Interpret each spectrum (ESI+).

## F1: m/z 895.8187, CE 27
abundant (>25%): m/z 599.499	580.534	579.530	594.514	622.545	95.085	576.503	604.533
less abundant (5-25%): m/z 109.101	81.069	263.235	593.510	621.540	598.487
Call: Tentative composition C55H108NO7+. What was isolated is the M+1 isotope of that ion. (p = 0.74). Observed at 874 s.

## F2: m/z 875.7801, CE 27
abundant (>25%): m/z 577.507	578.510 [C36H68NO4+]	576.503	601.507	602.510 [C38H68NO4+]
less abundant (5-25%): m/z 600.504	95.085 [C7H11+]	575.498	81.070 [C6H9+]	109.101 [C8H13+]	264.239	263.236 [C18H31O+]	123.116 [C9H15+]	96.088
Call: Tentative composition C54H103N2O6+. (p = 0.55). Observed at 875 s.
Candidates for C54H99NO6 [M+NH4]+, with the chance of each: CCCCCC=CCC=CCCCCCCCC(=O)OC(COC(=O)CCCCCCCC=CCCCCCCCN)COC(=O)CCCCCCCCCCCCCCC (in silico) (0.07) | CCCCCC=CCC=CCCCCCCCC(=O)OCC(COC(=O)CCCCCCCC=CCCCCCCCN)OC(=O)CCCCCCCCCCCCCCC (in silico) (0.04) | other (0.89)

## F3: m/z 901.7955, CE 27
abundant (>25%): m/z 603.522	602.515 [C38H68NO4+]	604.525 [C38H70NO4+]	601.508 [C34H69N2O6+]
less abundant (5-25%): m/z 600.504	95.085 [C7H11+]	81.070 [C6H9+]	109.101 [C8H13+]	264.239	121.101 [C9H13+]	263.236 [C18H31O+]	135.116 [C10H15+]	123.116 [C9H15+]	96.088
Call: Tentative composition C56H105N2O6+. Another ion of the same compound would help confirm this. (p = 0.86). Observed at 875 s.

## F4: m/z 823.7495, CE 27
abundant (>25%): m/z 525.475	549.475	578.509 [C36H68NO4+]	550.479 [C34H64NO4+]	577.506	526.479 [C32H64NO4+]	524.471	548.472	576.503	95.085 [C7H11+]	523.463
less abundant (5-25%): m/z 81.069 [C6H9+]	109.101 [C8H13+]	212.208
Call: Tentative composition C50H99N2O6+. (p = 0.58). Observed at 875 s.

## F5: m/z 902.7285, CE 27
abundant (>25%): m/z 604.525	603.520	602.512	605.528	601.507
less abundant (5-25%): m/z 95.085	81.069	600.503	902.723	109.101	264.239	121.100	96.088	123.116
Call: Tentative composition C57H98NaO6+. What was isolated is the M+1 isotope of that ion. The spectrum may be mixed. Observed at 876 s.

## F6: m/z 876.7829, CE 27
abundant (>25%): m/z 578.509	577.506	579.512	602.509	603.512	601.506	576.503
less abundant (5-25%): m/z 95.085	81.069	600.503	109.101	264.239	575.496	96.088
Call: Fragments with one fitting formula: 109.101 C8H13+, 95.085 C7H11+, 81.069 C6H9+. No confident formula. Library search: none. Observed at 876 s.

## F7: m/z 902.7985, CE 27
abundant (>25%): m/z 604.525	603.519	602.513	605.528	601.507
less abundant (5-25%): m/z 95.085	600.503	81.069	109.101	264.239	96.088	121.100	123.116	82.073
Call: Fragments with one fitting formula: 123.116 C9H15+, 121.100 C9H13+, 109.101 C8H13+, 95.085 C7H11+, 81.069 C6H9+. No confident formula. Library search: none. Observed at 876 s.

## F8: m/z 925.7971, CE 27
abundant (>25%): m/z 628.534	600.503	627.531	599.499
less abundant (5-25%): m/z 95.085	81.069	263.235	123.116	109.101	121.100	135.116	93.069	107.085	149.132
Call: Tentative composition C59H106NO6+. Observed at 877 s.

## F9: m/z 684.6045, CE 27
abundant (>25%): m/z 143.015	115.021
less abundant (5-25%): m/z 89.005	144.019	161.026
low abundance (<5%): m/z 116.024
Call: Likely formula C42H82O4S ([M+H]+, ion C42H83O4S+). What was isolated is the M+1 isotope of that ion. (p = 0.71). Observed at 878 s.

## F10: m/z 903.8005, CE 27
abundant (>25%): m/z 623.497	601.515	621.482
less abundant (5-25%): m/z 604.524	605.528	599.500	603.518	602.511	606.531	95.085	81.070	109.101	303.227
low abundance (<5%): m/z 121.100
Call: Tentative composition C57H107O7+. Another ion of the same compound would help confirm this. The spectrum may be mixed. Observed at 879 s.

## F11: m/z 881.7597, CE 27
abundant (>25%): m/z 599.499 [C39H67O4+]	881.748 [precursor]	197.079 [C10H13O4+]
less abundant (5-25%): m/z 543.473 [C36H63O3+]	601.514 [C39H69O4+]	109.101 [C8H13+]	525.464 [C36H61O2+]	603.531 [C39H71O4+]	123.116 [C9H15+]	339.288 [C21H39O3+]	261.219 [C18H29O+]	95.085 [C7H11+]	81.069 [C6H9+]	566.521
Call: Likely formula C57H100O6 ([M+H]+, ion C57H101O6+). Likely class: Glycerolipids. (p = 0.97). Observed at 879 s.

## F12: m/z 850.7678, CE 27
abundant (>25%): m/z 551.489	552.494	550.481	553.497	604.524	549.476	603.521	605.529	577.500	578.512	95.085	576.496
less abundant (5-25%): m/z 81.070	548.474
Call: Fragments with one fitting formula: 95.085 C7H11+, 81.070 C6H9+. No confident formula. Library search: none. Observed at 879 s.

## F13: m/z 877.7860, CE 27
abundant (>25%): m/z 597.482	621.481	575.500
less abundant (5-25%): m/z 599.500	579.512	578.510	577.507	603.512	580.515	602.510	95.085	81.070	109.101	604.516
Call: Tentative composition C55H105O7+. Another ion of the same compound would help confirm this. The spectrum may be mixed. Observed at 879 s.

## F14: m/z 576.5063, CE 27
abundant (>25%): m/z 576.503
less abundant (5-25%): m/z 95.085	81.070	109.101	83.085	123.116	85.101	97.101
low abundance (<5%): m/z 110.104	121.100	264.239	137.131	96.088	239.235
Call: Tentative composition C37H67O4+. Observed at 879 s.

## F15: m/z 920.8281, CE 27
abundant (>25%): m/z 605.546 [C39H73O4+]	619.525 [C39H71O5+]	621.540 [C39H73O5+]	601.515	603.530 [C39H71O4+]
less abundant (5-25%): m/z 607.562 [C39H75O4+]	95.085 [C7H11+]	109.101 [C8H13+]	81.069 [C6H9+]	97.101 [C7H13+]	341.303 [C21H41O3+]	477.391 [C30H53O4+]	339.287 [C21H39O3+]	493.385 [C30H53O5+]
Call: Tentative composition C57H110NO7+. Observed at 880 s.

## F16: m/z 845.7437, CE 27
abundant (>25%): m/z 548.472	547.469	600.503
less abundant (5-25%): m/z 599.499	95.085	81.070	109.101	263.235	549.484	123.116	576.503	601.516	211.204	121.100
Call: Ion formula C53H98NO6+; adduct and structure open. What was isolated is the M+1 isotope of that ion. (p = 0.97). Observed at 880 s.

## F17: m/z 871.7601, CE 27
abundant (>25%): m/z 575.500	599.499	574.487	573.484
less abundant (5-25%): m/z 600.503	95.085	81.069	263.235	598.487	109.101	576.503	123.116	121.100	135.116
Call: Tentative composition C55H100NO6+. Observed at 880 s.

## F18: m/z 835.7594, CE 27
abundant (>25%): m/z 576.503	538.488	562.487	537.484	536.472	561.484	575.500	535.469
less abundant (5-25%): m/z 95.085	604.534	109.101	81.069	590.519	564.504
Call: Ion formula C52H100NO6+; adduct and structure open. What was isolated is the M+1 isotope of that ion. Observed at 881 s.

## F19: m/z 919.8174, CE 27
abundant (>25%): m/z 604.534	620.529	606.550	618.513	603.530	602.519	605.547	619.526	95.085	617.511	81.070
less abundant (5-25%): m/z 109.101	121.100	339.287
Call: Ion formula C57H108NO7+; adduct and structure open. Likely class: Glycerolipids. What was isolated is the M+1 isotope of that ion. (p = 0.96). Observed at 881 s.

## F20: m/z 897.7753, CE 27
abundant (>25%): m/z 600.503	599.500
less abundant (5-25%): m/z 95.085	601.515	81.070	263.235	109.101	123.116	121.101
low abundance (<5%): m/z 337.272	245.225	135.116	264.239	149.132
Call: Tentative composition C57H102NO6+. Observed at 882 s.

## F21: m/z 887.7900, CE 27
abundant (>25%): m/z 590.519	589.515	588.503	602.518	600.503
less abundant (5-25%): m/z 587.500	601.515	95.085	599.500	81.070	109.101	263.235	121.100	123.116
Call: Ion formula C56H104NO6+; adduct and structure open. Likely class: Glycerolipids. What was isolated is the M+1 isotope of that ion. (p = 0.97). Observed at 882 s.

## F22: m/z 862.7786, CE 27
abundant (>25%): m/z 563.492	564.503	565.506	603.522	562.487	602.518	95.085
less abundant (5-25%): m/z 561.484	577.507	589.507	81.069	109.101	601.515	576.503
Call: Ion formula C54H102NO6+; adduct and structure open. What was isolated is the M+2 isotope of that ion. Observed at 882 s.

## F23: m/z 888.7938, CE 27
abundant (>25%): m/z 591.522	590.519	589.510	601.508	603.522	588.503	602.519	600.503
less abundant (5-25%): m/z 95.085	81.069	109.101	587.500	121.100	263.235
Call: Ion formula C56H104NO6+; adduct and structure open. What was isolated is the M+2 isotope of that ion. Observed at 882 s.

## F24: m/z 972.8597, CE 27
abundant (>25%): m/z 904.738	659.593 [C43H79O4+]	615.494 [C39H67O5+]	675.588 [C43H79O5+]
less abundant (5-25%): m/z 95.085 [C7H11+]	279.230 [C18H31O2+]	261.219 [C18H29O+]	81.069 [C6H9+]	599.496 [C39H67O4+]	149.132 [C11H17+]	109.101 [C8H13+]	673.571 [C43H77O5+]	624.502	135.116 [C10H15+]
Call: Ion formula C61H114NO7+; adduct and structure open. Likely class: Glycerolipids. (p = 0.93). Observed at 883 s.

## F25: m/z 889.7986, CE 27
abundant (>25%): m/z 591.522	592.525 [C37H70NO4+]	590.517	601.506	602.511 [C38H68NO4+]	589.509 [C33H69N2O6+]
less abundant (5-25%): m/z 603.522	600.503	95.085 [C7H11+]	604.525 [C38H70NO4+]	81.069 [C6H9+]	109.101 [C8H13+]	264.238	588.505
Call: Tentative composition C55H105N2O6+. Another ion of the same compound would help confirm this. (p = 0.85). Observed at 884 s.

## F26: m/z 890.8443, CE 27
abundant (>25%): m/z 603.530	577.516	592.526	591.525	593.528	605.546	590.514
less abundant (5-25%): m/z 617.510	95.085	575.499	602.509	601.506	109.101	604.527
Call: Fragments with one fitting formula: 109.101 C8H13+, 95.085 C7H11+. No confident formula. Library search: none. Observed at 884 s.

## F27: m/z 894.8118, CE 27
abundant (>25%): m/z 579.530 [C37H71O4+]	593.510 [C37H69O5+]	621.540 [C39H73O5+]	603.530	575.499
less abundant (5-25%): m/z 95.085 [C7H11+]	81.070 [C6H9+]	263.235 [C18H31O+]	109.101 [C8H13+]	245.225 [C18H29+]	97.101 [C7H13+]	467.370 [C28H51O5+]	313.272 [C19H37O3+]	495.400 [C30H55O5+]
Call: Likely formula C55H104O7 ([M+NH4]+, ion C55H108NO7+). Likely class: Glycerolipids. (p = 0.97). Observed at 884 s.

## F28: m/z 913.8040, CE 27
abundant (>25%): m/z 616.534	600.503	615.531	599.500
less abundant (5-25%): m/z 95.085 [C7H11+]	81.069 [C6H9+]	109.101 [C8H13+]	602.518	263.235 [C18H31O+]	614.518	121.101 [C9H13+]	135.116 [C10H15+]	123.116 [C9H15+]	279.266 [C19H35O+]
Call: Tentative composition C57H105N2O6+. Another ion of the same compound would help confirm this. (p = 0.67). Observed at 886 s.

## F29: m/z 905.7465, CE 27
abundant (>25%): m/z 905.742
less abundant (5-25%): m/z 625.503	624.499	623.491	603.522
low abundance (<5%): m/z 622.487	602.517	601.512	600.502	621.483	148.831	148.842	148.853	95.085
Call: Tentative composition C57H100NaO6+. What was isolated is the M+2 isotope of that ion. Observed at 886 s.

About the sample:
Organism: Helicoverpa armigera
Acquired on: Thermo Fusion Tribrid Orbitrap
Material: whole larvae
Time: early response (0.5-6 h)
Method: positive mode
Treatment: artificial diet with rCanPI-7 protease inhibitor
Medium: artificial diet
This injection: sample source: Early
Title: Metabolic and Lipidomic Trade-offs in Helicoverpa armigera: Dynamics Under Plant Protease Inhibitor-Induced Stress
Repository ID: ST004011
